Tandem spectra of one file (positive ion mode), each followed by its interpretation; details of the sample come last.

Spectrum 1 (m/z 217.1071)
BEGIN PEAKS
[83.050,9] <C5H7O+ (loss of C5H10O4)>
[101.060,8] <C5H9O2+ (loss of C5H8O3)>
[111.044,29] <C6H7O2+ (loss of C4H10O3)>
[114.092,100]
[115.095,7]
[129.055,17] <C6H9O3+ (loss of C4H8O2)>
[155.070,59]
[173.081,53] <C8H13O4+ (loss of C2H4O)>
[194.943,13]
[217.107,50] <C10H17O5+ precursor>
END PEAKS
Tentative composition C10H17O5+. tR 1.5 min.

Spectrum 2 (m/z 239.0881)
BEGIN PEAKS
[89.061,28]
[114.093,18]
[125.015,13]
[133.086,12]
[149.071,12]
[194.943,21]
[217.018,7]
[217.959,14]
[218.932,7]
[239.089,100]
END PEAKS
Tentative composition C10H16NaO5+. Another ion of the same compound would help confirm this. tR 1.5 min.

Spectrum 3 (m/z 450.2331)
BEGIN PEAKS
[83.050,6] <C5H7O+>
[111.045,8] <C6H7O2+>
[155.070,100]
[156.074,12]
[173.081,25] <C8H13O4+>
[217.107,21] <C10H17O5+>
[389.180,11] <C18H29O9+ (loss of C2H7NO)>
[433.206,90] <C20H33O10+ (loss of NH3)>
[434.210,22]
[435.215,3]
END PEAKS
Likely 1,4,7,14,17,20-hexaoxacyclohexacosane-8,13,21,26-tetrone, O=C1CCCCC(=O)OCCOCCOC(=O)CCCCC(=O)OCCOCCO1 (C20H32O10, [M+NH4]+). tR 1.5 min.
Structure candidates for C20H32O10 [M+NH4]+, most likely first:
1,4,7,14,17,20-hexaoxacyclohexacosane-8,13,21,26-tetrone, O=C1CCCCC(=O)OCCOCCOC(=O)CCCCC(=O)OCCOCCO1 0.74
none of these 0.26

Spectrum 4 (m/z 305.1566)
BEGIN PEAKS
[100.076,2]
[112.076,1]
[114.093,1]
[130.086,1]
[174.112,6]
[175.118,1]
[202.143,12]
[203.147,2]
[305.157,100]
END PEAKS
Tentative composition C12H26NaO7+. This scan alone may not settle the call. tR 1.5 min.

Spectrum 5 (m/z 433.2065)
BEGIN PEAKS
[83.050,6] <C5H7O+>
[111.044,12] <C6H7O2+>
[127.075,4] <C7H11O2+>
[129.055,6] <C6H9O3+>
[155.070,100]
[156.073,10]
[173.081,22] <C8H13O4+>
[217.107,16] <C10H17O5+>
[389.180,9] <C18H29O9+ (loss of C2H4O)>
[433.206,38] <C20H33O10+ precursor>
END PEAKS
[M+H]+ of C20H32O10; best candidate, uncertain: 1,4,7,14,17,20-hexaoxacyclohexacosane-8,13,21,26-tetrone, O=C1CCCCC(=O)OCCOCCOC(=O)CCCCC(=O)OCCOCCO1. Likely class: Carboxylic acids and derivatives. tR 1.6 min.
Structure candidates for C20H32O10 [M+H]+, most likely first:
1,4,7,14,17,20-hexaoxacyclohexacosane-8,13,21,26-tetrone, O=C1CCCCC(=O)OCCOCCOC(=O)CCCCC(=O)OCCOCCO1 0.67
none of these 0.33

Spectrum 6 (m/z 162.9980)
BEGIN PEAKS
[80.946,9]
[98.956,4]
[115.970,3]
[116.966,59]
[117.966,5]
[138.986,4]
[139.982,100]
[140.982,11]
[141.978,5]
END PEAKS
Reads as inorganic or metal-containing ion. tR 1.6 min.

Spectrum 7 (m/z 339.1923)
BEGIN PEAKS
[103.076,19] <C5H11O2+>
[114.093,29] <C6H12NO+>
[145.112,28]
[149.109,23] <C9H13N2+ (loss of C8H14O5)>
[155.072,24]
[215.122,32]
[233.131,26] <C13H17N2O2+ (loss of C4H10O3)>
[236.106,13]
[321.186,37]
[339.192,100] <C17H27N2O5+ precursor>
END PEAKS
C17H27N2O5+; most likely C17H26N2O5 as [M+H]+. No structure assigned. This scan alone may not settle the call. tR 1.6 min.

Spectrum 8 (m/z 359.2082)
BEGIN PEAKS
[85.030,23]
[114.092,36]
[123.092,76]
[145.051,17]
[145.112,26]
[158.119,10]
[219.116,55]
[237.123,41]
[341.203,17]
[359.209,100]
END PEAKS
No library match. Tentative formulas, best first: C19H27N4O3+ 0.09. Low-mass fragments fit 85.030 C4H5O2+. tR 1.6 min.

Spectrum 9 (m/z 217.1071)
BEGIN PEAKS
[83.050,14] <C5H7O+ (loss of C5H10O4)>
[101.060,12] <C5H9O2+ (loss of C5H8O3)>
[111.044,42] <C6H7O2+ (loss of C4H10O3)>
[114.092,100]
[129.055,22] <C6H9O3+ (loss of C4H8O2)>
[155.070,96]
[156.074,10]
[173.081,63] <C8H13O4+ (loss of C2H4O)>
[194.943,16]
[217.107,69] <C10H17O5+ precursor>
END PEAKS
Tentative composition C10H17O5+. Likely class: Carboxylic acids and derivatives. tR 1.6 min.

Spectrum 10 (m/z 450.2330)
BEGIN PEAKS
[111.046,10] <C6H7O2+>
[129.056,5] <C6H9O3+>
[155.070,100]
[156.073,12]
[173.081,23] <C8H13O4+>
[217.110,19]
[389.188,11]
[433.151,3]
[433.206,89] <C20H33O10+ (loss of NH3)>
[434.209,29]
END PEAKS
Likely 1,4,7,14,17,20-hexaoxacyclohexacosane-8,13,21,26-tetrone, O=C1CCCCC(=O)OCCOCCOC(=O)CCCCC(=O)OCCOCCO1 (C20H32O10, [M+NH4]+). tR 1.6 min.
Structure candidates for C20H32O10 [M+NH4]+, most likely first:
1,4,7,14,17,20-hexaoxacyclohexacosane-8,13,21,26-tetrone, O=C1CCCCC(=O)OCCOCCOC(=O)CCCCC(=O)OCCOCCO1 0.73
none of these 0.27

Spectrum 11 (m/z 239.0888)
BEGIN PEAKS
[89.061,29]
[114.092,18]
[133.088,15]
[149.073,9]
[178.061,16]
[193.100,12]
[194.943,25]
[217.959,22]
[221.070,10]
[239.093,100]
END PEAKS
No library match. Formula: undetermined. Low-mass fragments fit 89.061 C4H9O2+. tR 1.6 min.

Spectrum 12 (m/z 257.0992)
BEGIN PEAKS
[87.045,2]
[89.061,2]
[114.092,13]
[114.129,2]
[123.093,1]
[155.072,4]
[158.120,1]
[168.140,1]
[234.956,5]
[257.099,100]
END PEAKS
Composition C10H18NaO6+; not identified further. Another ion of the same compound would help confirm this. tR 1.6 min.

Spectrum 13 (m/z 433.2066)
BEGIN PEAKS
[83.050,6] <C5H7O+>
[111.044,14] <C6H7O2+>
[127.075,5] <C7H11O2+>
[129.055,5] <C6H9O3+>
[155.070,100]
[156.073,10]
[173.081,23] <C8H13O4+>
[217.107,15] <C10H17O5+>
[389.180,8] <C18H29O9+ (loss of C2H4O)>
[433.206,39] <C20H33O10+ precursor>
END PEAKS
[M+H]+ of C20H32O10; best candidate, uncertain: 1,4,7,14,17,20-hexaoxacyclohexacosane-8,13,21,26-tetrone, O=C1CCCCC(=O)OCCOCCOC(=O)CCCCC(=O)OCCOCCO1. Likely class: Carboxylic acids and derivatives. tR 1.7 min.
Structure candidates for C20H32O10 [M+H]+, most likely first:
1,4,7,14,17,20-hexaoxacyclohexacosane-8,13,21,26-tetrone, O=C1CCCCC(=O)OCCOCCOC(=O)CCCCC(=O)OCCOCCO1 0.67
none of these 0.33

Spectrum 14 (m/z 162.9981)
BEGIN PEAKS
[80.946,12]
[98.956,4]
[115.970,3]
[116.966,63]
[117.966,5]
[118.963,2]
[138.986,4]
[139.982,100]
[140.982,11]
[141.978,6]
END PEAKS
Reads as inorganic or metal-containing ion. tR 1.7 min.

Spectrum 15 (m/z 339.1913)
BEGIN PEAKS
[114.093,17] <C6H12NO+>
[123.093,23] <C7H11N2+>
[149.073,33] <C8H9N2O+ (loss of C9H18O4)>
[149.109,17] <C9H13N2+ (loss of C8H14O5)>
[155.072,16]
[173.083,16]
[215.118,62]
[233.128,52] <C13H17N2O2+ (loss of C4H10O3)>
[321.180,33] <C17H25N2O4+ (loss of H2O)>
[339.191,100] <C17H27N2O5+ precursor>
END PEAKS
C17H27N2O5+; most likely C17H26N2O5 as [M+H]+. No structure assigned. This scan alone may not settle the call. tR 1.7 min.

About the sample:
Organism: Homo sapiens
Acquired on: Q Exactive
Preparation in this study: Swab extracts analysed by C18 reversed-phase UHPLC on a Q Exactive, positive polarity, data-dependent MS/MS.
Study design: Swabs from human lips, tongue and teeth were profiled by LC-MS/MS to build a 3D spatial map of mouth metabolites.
Method: C18 RP-UHPLC, Q Exactive, positive mode
Material: mouth swab
Project: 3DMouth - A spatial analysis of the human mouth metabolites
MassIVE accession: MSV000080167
